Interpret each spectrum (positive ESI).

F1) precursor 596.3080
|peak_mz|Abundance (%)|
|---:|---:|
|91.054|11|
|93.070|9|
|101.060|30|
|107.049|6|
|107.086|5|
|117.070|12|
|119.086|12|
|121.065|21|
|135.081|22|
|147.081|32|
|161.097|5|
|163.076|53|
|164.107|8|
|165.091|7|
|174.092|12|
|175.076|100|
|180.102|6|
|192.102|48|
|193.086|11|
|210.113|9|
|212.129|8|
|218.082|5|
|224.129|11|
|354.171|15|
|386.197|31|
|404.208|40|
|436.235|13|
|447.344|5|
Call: Candidate ion formulas, none certain: C30H46NO11+ (96% of fragment height). Top candidate: [M+NH4]+ of C30H42O11. Assuming C30H46NO11+: main product ions: 436.235 C23H34NO7+, 404.208 C22H30NO6+, 386.197 C22H28NO5+, 224.129 C12H18NO3+, 218.082 C12H12NO3+, 212.129 C11H18NO3+, 210.113 C11H16NO3+, 193.086 C11H13O3+, 192.102 C11H14NO2+, 180.102 C10H14NO2+, 175.076 C11H11O2+, 174.092 C11H12NO+, 165.091 C10H13O2+, 164.107 C10H14NO+, 163.076 C10H11O2+, 161.097 C11H13O+, 147.081 C10H11O+, 135.081 C9H11O+, 121.065 C8H9O+, 119.086 C9H11+, 117.070 C9H9+, 107.086 C8H11+, 107.049 C7H7O+, 101.060 C5H9O2+, 93.070 C7H9+, 91.054 C7H7+. Observed at 477 s.

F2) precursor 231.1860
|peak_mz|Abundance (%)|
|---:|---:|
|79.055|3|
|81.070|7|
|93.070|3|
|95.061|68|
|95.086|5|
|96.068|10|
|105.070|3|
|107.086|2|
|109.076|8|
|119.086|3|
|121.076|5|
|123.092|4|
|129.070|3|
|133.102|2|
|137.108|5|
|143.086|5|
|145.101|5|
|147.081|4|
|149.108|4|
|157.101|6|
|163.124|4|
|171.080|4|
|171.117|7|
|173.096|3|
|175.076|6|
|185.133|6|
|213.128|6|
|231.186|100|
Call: Best ion formula, uncertain: C15H23N2+. Estimated probability 0.69. Observed at 478 s.
Assigned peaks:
81.070: C6H9+
93.070: C7H9+
95.061: C5H7N2+
95.086: C7H11+
105.070: C8H9+
109.076: C6H9N2+
119.086: C9H11+
121.076: C7H9N2+
123.092: C7H11N2+
137.108: C8H13N2+ (C7H10 lost)
143.086: C11H11+ (C4H12N2 lost)
145.101: C11H13+ (C4H10N2 lost)
149.108: C9H13N2+ (C6H10 lost)
157.101: C12H13+ (C3H10N2 lost)
163.124: C10H15N2+ (C5H8 lost)
171.117: C13H15+ (C2H8N2 lost)
185.133: C14H17+ (CH6N2 lost)
231.186: C15H23N2+ precursor

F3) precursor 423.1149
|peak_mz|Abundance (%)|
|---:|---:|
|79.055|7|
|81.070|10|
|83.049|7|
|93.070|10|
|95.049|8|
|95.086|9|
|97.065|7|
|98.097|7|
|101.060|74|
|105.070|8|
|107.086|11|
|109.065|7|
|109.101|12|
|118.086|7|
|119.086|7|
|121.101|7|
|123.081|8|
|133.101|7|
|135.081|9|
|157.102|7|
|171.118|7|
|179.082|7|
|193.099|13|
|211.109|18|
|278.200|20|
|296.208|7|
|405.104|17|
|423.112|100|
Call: Losses from the precursor: H2O to 405.104. Low-mass fragments fit 171.118 C13H15+, 157.102 C12H13+, 135.081 C9H11O+, 133.101 C10H13+, 123.081 C8H11O+, 121.101 C9H13+, 119.086 C9H11+, 118.086 C5H12NO2+, 109.101 C8H13+, 109.065 C7H9O+, 107.086 C8H11+, 105.070 C8H9+, 101.060 C5H9O2+, 98.097 C6H12N+, 97.065 C6H9O+, 95.086 C7H11+, 95.049 C6H7O+, 93.070 C7H9+, 83.049 C5H7O+, 81.070 C6H9+, 79.055 C6H7+. Observed at 479 s.

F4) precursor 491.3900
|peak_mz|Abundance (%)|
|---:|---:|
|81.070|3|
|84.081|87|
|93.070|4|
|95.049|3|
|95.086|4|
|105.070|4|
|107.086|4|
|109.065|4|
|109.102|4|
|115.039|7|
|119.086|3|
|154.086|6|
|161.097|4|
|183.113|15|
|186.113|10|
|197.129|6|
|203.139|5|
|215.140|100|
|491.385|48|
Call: Low-mass fragments fit 154.086 C8H12NO2+, 115.039 C5H7O3+, 84.081 C5H10N+. Observed at 480 s.

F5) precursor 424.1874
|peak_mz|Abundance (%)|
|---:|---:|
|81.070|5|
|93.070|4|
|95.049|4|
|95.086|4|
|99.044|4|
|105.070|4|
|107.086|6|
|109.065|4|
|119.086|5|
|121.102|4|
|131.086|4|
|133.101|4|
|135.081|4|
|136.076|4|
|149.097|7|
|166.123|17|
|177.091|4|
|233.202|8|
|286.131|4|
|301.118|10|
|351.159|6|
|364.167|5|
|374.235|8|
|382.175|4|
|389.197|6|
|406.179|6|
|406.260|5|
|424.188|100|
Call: Ion C23H26N3O5+, likely [M+H]+ of C23H25N3O5; structure open. Estimated probability 0.79. Observed at 482 s.
Possible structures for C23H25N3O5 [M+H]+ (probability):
CN(C)C(=O)c1cccc(Nc2c(NC3c4ccoc4CCC3(C)C)c(=O)c2=O)c1O: 0.18
other: 0.82
Assigned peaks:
81.070: C6H9+
93.070: C7H9+
95.049: C6H7O+
95.086: C7H11+
99.044: C5H7O2+
105.070: C8H9+
107.086: C8H11+
109.065: C7H9O+
119.086: C9H11+
121.102: C9H13+
131.086: C10H11+
133.101: C10H13+
135.081: C9H11O+
136.076: C8H10NO+
149.097: C10H13O+
166.123: C10H16NO+
177.091: C11H13O2+
286.131: C16H18N2O3+•
351.159: C20H21N3O3+•
424.188: C23H26N3O5+ precursor

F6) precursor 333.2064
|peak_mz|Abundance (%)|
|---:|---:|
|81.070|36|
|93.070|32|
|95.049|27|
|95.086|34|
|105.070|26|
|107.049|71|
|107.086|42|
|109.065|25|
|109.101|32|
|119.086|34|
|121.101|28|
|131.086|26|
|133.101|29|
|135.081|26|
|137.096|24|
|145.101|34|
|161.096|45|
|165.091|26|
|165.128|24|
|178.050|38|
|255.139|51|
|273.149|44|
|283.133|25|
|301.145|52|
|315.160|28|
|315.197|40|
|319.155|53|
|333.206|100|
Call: Ion C20H29O4+, likely [M+H]+ of C20H28O4; structure open. Estimated probability 0.71. Observed at 482 s.
Assigned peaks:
81.070: C6H9+
93.070: C7H9+
95.049: C6H7O+
95.086: C7H11+
105.070: C8H9+
107.049: C7H7O+
107.086: C8H11+
109.065: C7H9O+
109.101: C8H13+
119.086: C9H11+
121.101: C9H13+
131.086: C10H11+
133.101: C10H13+
135.081: C9H11O+
137.096: C9H13O+
145.101: C11H13+
161.096: C11H13O+
165.091: C10H13O2+
165.128: C11H17O+
255.139: C17H19O2+ (C3H10O2 lost)
273.149: C17H21O3+ (C3H8O lost)
315.197: C20H27O3+ (H2O lost)
333.206: C20H29O4+ precursor

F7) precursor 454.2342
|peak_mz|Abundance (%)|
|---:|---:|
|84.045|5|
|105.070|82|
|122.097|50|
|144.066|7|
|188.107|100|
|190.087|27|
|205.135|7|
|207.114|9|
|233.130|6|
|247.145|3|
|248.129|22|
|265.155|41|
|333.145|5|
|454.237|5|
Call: Candidate ion formulas, none certain: C25H32N3O5+ (89% of fragment height). Top candidate: [M+H]+ of C25H31N3O5. Assuming C25H32N3O5+: main product ions: 333.145 C17H21N2O5+, 265.155 C14H21N2O3+, 248.129 C14H18NO3+, 233.130 C13H17N2O2+, 207.114 C11H15N2O2+, 205.135 C12H17N2O+, 190.087 C11H12NO2+, 188.107 C12H14NO+, 144.066 C6H10NO3+, 122.097 C8H12N+, 105.070 C8H9+, 84.045 C4H6NO+. Observed at 485 s.

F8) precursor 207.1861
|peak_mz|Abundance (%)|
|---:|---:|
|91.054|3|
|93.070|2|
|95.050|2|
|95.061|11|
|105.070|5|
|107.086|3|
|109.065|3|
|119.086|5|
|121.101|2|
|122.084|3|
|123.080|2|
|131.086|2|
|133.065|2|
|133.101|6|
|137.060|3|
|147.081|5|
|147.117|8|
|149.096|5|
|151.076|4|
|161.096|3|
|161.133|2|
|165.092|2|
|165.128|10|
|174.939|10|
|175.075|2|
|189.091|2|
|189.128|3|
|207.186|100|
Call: Best ion formula, uncertain: C13H23N2+. This ion alone may not settle the call. Observed at 487 s.

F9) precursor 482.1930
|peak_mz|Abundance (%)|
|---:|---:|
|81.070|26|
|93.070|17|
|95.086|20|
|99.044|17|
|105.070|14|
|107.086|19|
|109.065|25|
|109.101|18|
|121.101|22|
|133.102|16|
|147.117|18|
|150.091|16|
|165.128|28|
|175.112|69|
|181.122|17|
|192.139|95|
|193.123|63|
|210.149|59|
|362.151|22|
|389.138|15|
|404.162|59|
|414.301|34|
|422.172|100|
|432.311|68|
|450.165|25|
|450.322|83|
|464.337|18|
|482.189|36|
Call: Losses from the precursor: C2H4O2 to 422.172. Low-mass fragments fit 165.128 C11H17O+, 150.091 C9H12NO+, 147.117 C11H15+, 133.102 C10H13+, 121.101 C9H13+, 109.101 C8H13+, 109.065 C7H9O+, 107.086 C8H11+, 105.070 C8H9+, 99.044 C5H7O2+, 95.086 C7H11+, 93.070 C7H9+, 81.070 C6H9+. Observed at 490 s.

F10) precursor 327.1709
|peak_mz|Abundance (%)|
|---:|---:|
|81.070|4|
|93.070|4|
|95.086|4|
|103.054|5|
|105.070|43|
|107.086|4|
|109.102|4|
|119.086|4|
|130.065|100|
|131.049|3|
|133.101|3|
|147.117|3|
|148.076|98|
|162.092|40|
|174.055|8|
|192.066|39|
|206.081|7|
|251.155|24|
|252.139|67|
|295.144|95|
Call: [M+H]+ of C19H22N2O3; a weak lead is COC(=O)NCCc1ccccc1C(=O)NCCc1ccccc1 or something close to it. Estimated probability 0.52. Observed at 491 s.
Possible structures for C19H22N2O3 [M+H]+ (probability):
COC(=O)NCCc1ccccc1C(=O)NCCc1ccccc1: 0.37
other: 0.63
Assigned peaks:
81.070: C6H9+
95.086: C7H11+
103.054: C8H7+
105.070: C8H9+
119.086: C9H11+
130.065: C9H8N+
148.076: C9H10NO+
162.092: C10H12NO+
174.055: C10H8NO2+
192.066: C10H10NO3+
206.081: C11H12NO3+
251.155: C17H19N2+ (C2H4O3 lost)
252.139: C17H18NO+ (C2H5NO2 lost)
295.144: C18H19N2O2+ (CH4O lost)

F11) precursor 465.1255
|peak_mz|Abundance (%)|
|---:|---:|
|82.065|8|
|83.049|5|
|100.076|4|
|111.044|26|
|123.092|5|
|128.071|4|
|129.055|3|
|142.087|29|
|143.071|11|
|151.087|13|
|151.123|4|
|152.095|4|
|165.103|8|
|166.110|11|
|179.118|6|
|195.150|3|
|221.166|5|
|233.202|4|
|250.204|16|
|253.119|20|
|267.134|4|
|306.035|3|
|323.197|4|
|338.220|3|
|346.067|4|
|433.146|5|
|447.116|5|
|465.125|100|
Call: Losses from the precursor: H2O to 447.116. Low-mass fragments fit 165.103 C9H13N2O+, 151.123 C9H15N2+, 151.087 C8H11N2O+, 143.071 C7H11O3+, 142.087 C7H12NO2+, 129.055 C6H9O3+, 128.071 C6H10NO2+, 123.092 C7H11N2+, 111.044 C6H7O2+, 100.076 C5H10NO+, 83.049 C5H7O+, 82.065 C5H8N+. Candidate ion formulas, none certain: C22H26ClN2O5S+ (93% of fragment height); C19H21N4O10+ (86% of fragment height). Observed at 492 s.

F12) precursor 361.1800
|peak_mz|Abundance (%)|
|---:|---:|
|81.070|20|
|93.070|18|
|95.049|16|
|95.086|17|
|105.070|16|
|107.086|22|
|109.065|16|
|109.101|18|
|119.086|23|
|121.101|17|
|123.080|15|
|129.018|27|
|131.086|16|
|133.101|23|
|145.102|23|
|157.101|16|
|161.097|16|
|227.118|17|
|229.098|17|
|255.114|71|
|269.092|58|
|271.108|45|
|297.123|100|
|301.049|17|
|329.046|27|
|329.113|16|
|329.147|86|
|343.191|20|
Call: Low-mass fragments fit 157.101 C12H13+, 145.102 C11H13+, 133.101 C10H13+, 131.086 C10H11+, 129.018 C5H5O4+, 123.080 C8H11O+, 121.101 C9H13+, 119.086 C9H11+, 109.101 C8H13+, 109.065 C7H9O+, 107.086 C8H11+, 105.070 C8H9+, 95.086 C7H11+, 95.049 C6H7O+, 93.070 C7H9+, 81.070 C6H9+. Observed at 494 s.

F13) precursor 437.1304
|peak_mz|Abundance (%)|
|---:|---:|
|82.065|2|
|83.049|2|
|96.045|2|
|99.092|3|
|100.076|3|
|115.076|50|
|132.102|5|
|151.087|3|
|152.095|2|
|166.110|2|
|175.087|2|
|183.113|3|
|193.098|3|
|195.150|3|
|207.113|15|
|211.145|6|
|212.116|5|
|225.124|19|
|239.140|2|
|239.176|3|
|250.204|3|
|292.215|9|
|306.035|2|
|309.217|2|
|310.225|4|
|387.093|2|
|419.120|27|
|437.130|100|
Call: Losses from the precursor: H2O to 419.120. Candidate ion formulas, none certain: C21H26ClN2O4S+ (90% of fragment height); C18H21N4O9+ (83% of fragment height). Top candidate: [M+H]+ of C21H25ClN2O4S. Assuming C21H26ClN2O4S+: main product ions: 419.120 C21H24ClN2O3S+, 239.176 C13H23N2O2+, 225.124 C11H17N2O3+, 211.145 C11H19N2O2+, 207.113 C11H15N2O2+, 195.150 C11H19N2O+, 193.098 C10H13N2O2+, 183.113 C9H15N2O2+, 151.087 C8H11N2O+, 132.102 C6H14NO2+, 115.076 C6H11O2+, 100.076 C5H10NO+, 99.092 C5H11N2+. Observed at 494 s.

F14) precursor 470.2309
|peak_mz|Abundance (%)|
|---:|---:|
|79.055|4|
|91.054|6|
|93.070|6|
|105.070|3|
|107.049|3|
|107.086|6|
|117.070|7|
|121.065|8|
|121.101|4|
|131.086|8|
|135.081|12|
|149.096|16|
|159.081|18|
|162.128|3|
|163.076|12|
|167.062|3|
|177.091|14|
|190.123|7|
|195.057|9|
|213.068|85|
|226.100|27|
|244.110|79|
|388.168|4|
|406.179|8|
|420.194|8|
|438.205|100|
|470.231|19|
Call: Losses from the precursor: CH4O to 438.205. Low-mass fragments fit 149.096 C10H13O+, 135.081 C9H11O+, 131.086 C10H11+, 121.065 C8H9O+, 117.070 C9H9+, 107.086 C8H11+, 93.070 C7H9+, 91.054 C7H7+. Candidate ion formulas, none certain: C23H37NO7P+ (100% of fragment height). Observed at 496 s.

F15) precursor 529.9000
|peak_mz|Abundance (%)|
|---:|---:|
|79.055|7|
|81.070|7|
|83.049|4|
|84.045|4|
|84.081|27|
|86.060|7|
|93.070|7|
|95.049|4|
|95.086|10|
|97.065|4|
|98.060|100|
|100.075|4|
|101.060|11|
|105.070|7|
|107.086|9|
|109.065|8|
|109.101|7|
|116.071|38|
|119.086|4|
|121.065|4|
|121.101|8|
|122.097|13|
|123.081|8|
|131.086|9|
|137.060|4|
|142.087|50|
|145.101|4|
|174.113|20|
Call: Low-mass fragments fit 174.113 C8H16NO3+, 142.087 C7H12NO2+, 131.086 C10H11+, 123.081 C8H11O+, 122.097 C8H12N+, 121.101 C9H13+, 116.071 C5H10NO2+, 109.101 C8H13+, 109.065 C7H9O+, 107.086 C8H11+, 105.070 C8H9+, 101.060 C5H9O2+, 98.060 C5H8NO+, 95.086 C7H11+, 93.070 C7H9+, 86.060 C4H8NO+, 84.081 C5H10N+, 81.070 C6H9+, 79.055 C6H7+. Observed at 497 s.

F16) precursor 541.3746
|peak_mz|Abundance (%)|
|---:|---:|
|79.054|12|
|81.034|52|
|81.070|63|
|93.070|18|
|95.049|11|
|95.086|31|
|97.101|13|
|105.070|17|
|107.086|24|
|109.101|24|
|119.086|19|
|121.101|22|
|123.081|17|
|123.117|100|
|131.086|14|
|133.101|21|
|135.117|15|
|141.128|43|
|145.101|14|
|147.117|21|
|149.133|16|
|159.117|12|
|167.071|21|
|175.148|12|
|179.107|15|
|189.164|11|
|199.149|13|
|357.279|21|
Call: Candidate ion formulas, none certain: C30H53O8+ (96% of fragment height). Top candidate: [M+H]+ of C30H52O8. Assuming C30H53O8+: peaks explained: 199.149 C15H19+, 189.164 C14H21+, 179.107 C11H15O2+, 175.148 C13H19+, 167.071 C9H11O3+, 159.117 C12H15+, 149.133 C11H17+, 147.117 C11H15+, 145.101 C11H13+, 141.128 C9H17O+, 135.117 C10H15+, 133.101 C10H13+, 131.086 C10H11+, 123.117 C9H15+, 123.081 C8H11O+, 121.101 C9H13+, 119.086 C9H11+, 109.101 C8H13+, 107.086 C8H11+, 105.070 C8H9+, 97.101 C7H13+, 95.086 C7H11+, 95.049 C6H7O+, 93.070 C7H9+, 81.070 C6H9+, 81.034 C5H5O+, 79.054 C6H7+. Observed at 497 s.

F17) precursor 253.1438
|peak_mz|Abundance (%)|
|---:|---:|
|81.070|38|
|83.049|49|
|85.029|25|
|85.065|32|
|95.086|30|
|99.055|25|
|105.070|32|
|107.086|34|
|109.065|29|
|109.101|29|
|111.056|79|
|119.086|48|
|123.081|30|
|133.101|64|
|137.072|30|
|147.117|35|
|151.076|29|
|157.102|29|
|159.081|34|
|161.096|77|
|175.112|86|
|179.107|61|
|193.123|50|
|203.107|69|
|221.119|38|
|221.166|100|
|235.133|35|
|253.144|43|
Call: The ion is C14H21O4+. Estimated probability 0.99. Observed at 498 s.
Assigned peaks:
81.070: C6H9+
83.049: C5H7O+
85.029: C4H5O2+
85.065: C5H9O+
95.086: C7H11+
105.070: C8H9+
107.086: C8H11+
109.065: C7H9O+
109.101: C8H13+
119.086: C9H11+
123.081: C8H11O+
133.101: C10H13+
147.117: C11H15+
151.076: C9H11O2+
157.102: C12H13+ (C2H8O4 lost)
159.081: C11H11O+ (C3H10O3 lost)
161.096: C11H13O+ (C3H8O3 lost)
175.112: C12H15O+ (C2H6O3 lost)
179.107: C11H15O2+ (C3H6O2 lost)
193.123: C12H17O2+ (C2H4O2 lost)
203.107: C13H15O2+ (CH6O2 lost)
221.119: C13H17O3+ (CH4O lost)
235.133: C14H19O3+ (H2O lost)
253.144: C14H21O4+ precursor

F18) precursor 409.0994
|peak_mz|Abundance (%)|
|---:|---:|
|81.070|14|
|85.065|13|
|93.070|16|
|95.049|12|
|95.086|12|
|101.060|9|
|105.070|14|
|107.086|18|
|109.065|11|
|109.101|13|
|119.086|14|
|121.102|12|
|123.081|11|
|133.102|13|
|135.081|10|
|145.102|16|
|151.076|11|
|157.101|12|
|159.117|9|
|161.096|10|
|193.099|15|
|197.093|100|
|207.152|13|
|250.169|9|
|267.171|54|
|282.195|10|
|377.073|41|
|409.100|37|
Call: Losses from the precursor: CH4O to 377.073. Low-mass fragments fit 161.096 C11H13O+, 159.117 C12H15+, 151.076 C9H11O2+, 145.102 C11H13+, 135.081 C9H11O+, 133.102 C10H13+, 123.081 C8H11O+, 121.102 C9H13+, 119.086 C9H11+, 109.101 C8H13+, 109.065 C7H9O+, 107.086 C8H11+, 105.070 C8H9+, 101.060 C5H9O2+, 95.086 C7H11+, 95.049 C6H7O+, 93.070 C7H9+, 85.065 C5H9O+, 81.070 C6H9+. Observed at 500 s.

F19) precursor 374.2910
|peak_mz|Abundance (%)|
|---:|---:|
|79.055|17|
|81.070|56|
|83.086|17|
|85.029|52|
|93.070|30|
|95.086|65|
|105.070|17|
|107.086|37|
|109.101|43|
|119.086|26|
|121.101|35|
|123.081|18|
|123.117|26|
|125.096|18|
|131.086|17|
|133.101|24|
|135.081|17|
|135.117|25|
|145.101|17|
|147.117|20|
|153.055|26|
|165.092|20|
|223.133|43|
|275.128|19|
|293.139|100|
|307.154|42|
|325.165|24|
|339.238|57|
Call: Low-mass fragments fit 165.092 C10H13O2+, 153.055 C8H9O3+, 147.117 C11H15+, 145.101 C11H13+, 135.117 C10H15+, 135.081 C9H11O+, 133.101 C10H13+, 131.086 C10H11+, 125.096 C8H13O+, 123.117 C9H15+, 123.081 C8H11O+, 121.101 C9H13+, 119.086 C9H11+, 109.101 C8H13+, 107.086 C8H11+, 105.070 C8H9+, 95.086 C7H11+, 93.070 C7H9+, 85.029 C4H5O2+, 83.086 C6H11+, 81.070 C6H9+, 79.055 C6H7+. Observed at 500 s.

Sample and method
Source given for the study: environmental samples
MS platform: Q Exactive
This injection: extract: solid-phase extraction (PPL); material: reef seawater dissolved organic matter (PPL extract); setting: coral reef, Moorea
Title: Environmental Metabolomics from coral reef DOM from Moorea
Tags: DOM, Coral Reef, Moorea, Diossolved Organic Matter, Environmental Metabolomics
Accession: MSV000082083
